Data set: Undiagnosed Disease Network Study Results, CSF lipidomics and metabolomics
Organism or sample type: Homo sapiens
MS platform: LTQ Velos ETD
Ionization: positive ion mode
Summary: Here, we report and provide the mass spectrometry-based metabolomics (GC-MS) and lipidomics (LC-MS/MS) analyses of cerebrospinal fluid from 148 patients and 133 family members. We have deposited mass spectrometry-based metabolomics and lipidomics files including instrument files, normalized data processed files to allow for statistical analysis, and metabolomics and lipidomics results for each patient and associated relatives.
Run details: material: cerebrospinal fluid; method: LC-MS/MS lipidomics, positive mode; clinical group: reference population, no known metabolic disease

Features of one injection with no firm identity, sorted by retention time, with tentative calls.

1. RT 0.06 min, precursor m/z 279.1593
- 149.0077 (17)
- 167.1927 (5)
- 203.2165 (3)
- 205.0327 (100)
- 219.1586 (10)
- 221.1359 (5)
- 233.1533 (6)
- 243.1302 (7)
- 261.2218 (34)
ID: Ion formula C16H23O4+; adduct and structure open. This scan alone may not settle the call. Some main peaks are unassigned, so the spectrum may be mixed.

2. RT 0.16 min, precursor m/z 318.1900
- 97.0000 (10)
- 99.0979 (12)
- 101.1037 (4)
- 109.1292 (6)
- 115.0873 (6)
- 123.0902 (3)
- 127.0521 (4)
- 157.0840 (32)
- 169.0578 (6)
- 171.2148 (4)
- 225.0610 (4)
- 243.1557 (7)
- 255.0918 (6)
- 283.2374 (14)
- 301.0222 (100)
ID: Ion formula C15H28NO6+; adduct and structure open. This scan alone may not settle the call. Some main peaks are unassigned, so the spectrum may be mixed.

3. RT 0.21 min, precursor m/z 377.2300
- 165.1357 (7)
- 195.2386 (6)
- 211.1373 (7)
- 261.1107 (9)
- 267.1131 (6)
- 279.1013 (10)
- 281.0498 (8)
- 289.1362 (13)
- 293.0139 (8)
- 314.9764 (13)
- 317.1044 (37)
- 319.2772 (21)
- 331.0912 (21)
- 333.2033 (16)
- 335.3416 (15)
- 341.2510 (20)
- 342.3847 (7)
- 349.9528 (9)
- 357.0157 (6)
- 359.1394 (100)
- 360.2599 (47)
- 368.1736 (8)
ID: Ion formula probably C20H34NaO5+. This scan alone may not settle the call. Some main peaks are unassigned, so the spectrum may be mixed.

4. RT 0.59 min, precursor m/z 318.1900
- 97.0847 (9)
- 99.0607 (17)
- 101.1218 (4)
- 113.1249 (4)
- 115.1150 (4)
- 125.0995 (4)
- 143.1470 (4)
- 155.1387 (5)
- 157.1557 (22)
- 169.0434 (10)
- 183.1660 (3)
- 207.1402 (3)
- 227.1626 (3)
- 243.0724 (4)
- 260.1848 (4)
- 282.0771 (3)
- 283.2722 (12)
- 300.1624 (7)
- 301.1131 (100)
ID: Ion formula C15H28NO6+; adduct and structure open. This scan alone may not settle the call. Some main peaks are unassigned, so the spectrum may be mixed.

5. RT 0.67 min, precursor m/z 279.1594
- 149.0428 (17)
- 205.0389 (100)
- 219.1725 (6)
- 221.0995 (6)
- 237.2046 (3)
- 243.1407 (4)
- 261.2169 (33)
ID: Ion formula C16H23O4+; adduct and structure open. This scan alone may not settle the call. Some main peaks are unassigned, so the spectrum may be mixed.

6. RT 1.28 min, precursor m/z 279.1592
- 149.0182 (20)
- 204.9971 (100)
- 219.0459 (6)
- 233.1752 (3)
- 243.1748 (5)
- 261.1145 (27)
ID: Ion formula C16H23O4+; adduct and structure open. This scan alone may not settle the call. Some main peaks are unassigned, so the spectrum may be mixed.

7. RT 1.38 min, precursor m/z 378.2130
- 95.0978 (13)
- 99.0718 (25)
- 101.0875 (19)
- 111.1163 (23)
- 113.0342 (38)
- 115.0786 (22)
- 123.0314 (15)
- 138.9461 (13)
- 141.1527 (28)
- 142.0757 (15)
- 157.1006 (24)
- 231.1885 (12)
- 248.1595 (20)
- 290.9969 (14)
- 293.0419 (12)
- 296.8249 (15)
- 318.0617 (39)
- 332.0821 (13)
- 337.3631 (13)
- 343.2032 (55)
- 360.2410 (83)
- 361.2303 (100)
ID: Ion formula probably C17H32NO8+. This scan alone may not settle the call. Some main peaks are unassigned, so the spectrum may be mixed.

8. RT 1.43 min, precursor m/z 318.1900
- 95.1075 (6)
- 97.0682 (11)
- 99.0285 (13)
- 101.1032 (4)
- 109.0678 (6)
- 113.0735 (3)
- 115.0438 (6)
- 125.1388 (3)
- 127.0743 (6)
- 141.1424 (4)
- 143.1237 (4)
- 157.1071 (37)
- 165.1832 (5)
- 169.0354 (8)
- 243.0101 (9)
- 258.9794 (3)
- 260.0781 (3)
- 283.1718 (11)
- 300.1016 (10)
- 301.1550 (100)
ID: Ion formula C15H28NO6+; adduct and structure open. This scan alone may not settle the call. Some main peaks are unassigned, so the spectrum may be mixed.

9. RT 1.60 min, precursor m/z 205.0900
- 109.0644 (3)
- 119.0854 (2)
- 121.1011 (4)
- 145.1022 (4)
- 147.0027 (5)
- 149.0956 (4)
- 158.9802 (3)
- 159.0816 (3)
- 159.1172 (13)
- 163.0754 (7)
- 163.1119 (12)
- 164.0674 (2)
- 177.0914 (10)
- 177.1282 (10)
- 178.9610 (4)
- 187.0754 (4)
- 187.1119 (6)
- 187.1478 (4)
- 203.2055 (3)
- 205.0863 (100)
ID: No confident match or formula.

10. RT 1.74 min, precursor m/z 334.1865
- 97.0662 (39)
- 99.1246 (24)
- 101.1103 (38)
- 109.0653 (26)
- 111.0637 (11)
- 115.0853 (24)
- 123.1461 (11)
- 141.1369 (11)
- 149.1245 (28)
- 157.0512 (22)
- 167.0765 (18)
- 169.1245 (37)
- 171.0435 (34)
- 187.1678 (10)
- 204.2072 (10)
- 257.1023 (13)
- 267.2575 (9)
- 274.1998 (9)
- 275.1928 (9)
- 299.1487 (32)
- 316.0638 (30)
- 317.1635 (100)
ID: Precursor loses H2O + NH3 to 299.1487. By mass alone: 97.0662 C6H9O+.

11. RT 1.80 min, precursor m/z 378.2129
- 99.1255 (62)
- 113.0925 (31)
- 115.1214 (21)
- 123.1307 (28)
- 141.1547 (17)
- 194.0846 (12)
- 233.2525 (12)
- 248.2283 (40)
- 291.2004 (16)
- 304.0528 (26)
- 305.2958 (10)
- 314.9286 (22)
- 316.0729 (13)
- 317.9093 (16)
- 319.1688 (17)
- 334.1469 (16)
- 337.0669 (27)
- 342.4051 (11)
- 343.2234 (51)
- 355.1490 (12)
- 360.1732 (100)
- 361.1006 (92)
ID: Ion formula probably C18H28N5O4+. This scan alone may not settle the call. Some main peaks are unassigned, so the spectrum may be mixed.

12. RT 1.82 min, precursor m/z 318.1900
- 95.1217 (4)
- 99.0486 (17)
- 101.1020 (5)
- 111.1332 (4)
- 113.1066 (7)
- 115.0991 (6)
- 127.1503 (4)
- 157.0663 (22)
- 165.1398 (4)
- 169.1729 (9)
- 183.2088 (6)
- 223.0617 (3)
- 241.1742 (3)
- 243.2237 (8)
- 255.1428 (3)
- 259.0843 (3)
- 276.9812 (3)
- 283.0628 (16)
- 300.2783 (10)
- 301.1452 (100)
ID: Ion formula C15H28NO6+; adduct and structure open. This scan alone may not settle the call. Some main peaks are unassigned, so the spectrum may be mixed.

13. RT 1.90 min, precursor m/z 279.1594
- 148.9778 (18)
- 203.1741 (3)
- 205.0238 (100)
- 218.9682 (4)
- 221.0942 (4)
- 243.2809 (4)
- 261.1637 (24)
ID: Ion formula C16H23O4+; adduct and structure open. This scan alone may not settle the call. Some main peaks are unassigned, so the spectrum may be mixed.

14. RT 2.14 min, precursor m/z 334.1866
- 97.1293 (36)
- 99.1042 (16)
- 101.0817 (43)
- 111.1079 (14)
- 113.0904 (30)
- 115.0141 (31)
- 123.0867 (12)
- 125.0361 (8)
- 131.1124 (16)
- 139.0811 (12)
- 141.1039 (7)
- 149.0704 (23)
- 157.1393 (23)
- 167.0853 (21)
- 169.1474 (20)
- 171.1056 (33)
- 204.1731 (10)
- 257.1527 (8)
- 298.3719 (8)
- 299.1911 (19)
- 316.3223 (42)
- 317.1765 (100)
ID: Ion formula C15H28NO7+; adduct and structure open. This scan alone may not settle the call. Some main peaks are unassigned, so the spectrum may be mixed.

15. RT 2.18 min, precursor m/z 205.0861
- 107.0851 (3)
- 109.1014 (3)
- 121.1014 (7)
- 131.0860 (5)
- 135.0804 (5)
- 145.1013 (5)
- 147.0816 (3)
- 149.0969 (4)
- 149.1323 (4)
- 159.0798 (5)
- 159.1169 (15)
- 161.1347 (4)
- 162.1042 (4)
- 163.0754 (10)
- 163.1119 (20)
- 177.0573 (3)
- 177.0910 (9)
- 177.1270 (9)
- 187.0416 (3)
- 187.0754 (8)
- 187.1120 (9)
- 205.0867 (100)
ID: Ion formula probably C12H13O3+.

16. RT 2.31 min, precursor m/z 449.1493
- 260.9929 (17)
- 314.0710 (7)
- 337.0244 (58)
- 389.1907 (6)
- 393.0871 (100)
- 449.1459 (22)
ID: Ranked ion formulas (unconfirmed): C20H25N4O6S+ (score 0.20, explains 88%). Precursor loses C4H8 to 393.0871.

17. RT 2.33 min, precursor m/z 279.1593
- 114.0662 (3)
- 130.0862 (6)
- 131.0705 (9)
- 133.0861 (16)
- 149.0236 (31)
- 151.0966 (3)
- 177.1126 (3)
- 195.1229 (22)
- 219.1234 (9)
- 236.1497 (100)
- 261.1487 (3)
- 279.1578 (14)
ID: Likely formula C16H22O4 ([M+H]+, ion C16H23O4+). Some main peaks are unassigned, so the spectrum may be mixed.

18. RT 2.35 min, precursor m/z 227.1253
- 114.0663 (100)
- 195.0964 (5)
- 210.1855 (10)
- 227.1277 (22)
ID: The ion at 114.0663 would be the monomer if this is a proton-bound dimer.

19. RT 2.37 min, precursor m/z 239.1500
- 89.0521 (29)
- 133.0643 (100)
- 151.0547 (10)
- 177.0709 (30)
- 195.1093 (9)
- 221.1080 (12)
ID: Ion formula C10H23O6+; adduct and structure open. This scan alone may not settle the call. Some main peaks are unassigned, so the spectrum may be mixed.

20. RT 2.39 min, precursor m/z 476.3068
- 114.0663 (22)
- 131.0706 (4)
- 133.0862 (100) "C6H13O3+"
- 177.1124 (25) "C8H17O4+"
- 221.1387 (4)
- 459.2808 (6) "C20H43O11+"
ID: [M+NH4]+ of C20H42O11, probably decaethylene glycol, OCCOCCOCCOCCOCCOCCOCCOCCOCCOCCO. Class: Organooxygen compounds. Estimated probability 0.85.
Structure candidates for C20H42O11 [M+NH4]+, most likely first: decaethylene glycol, OCCOCCOCCOCCOCCOCCOCCOCCOCCOCCO, p=0.85; none of these, p=0.15

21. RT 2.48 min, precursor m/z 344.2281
- 262.9817 (14)
- 268.1066 (5)
- 269.1631 (3)
- 285.1290 (3)
- 313.1035 (3)
- 326.3205 (3)
- 327.2006 (100) "C14H31O8+"
ID: Best structure, with high confidence: heptaethylene glycol, OCCOCCOCCOCCOCCOCCOCCO (C14H30O8, [M+NH4]+). This scan alone may not settle the call. Estimated probability 0.92.
Structure candidates for C14H30O8 [M+NH4]+, most likely first: heptaethylene glycol, OCCOCCOCCOCCOCCOCCOCCO, p=0.92; none of these, p=0.08

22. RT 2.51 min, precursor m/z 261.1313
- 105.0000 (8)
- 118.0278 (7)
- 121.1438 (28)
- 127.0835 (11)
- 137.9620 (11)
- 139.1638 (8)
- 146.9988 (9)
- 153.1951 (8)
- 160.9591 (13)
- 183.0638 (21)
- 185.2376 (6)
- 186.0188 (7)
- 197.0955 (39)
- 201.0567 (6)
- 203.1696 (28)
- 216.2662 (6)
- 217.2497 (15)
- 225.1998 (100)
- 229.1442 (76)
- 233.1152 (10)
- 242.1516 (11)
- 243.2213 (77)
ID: Ion formula probably C10H22NaO6+. Another ion of the same compound would help confirm this.
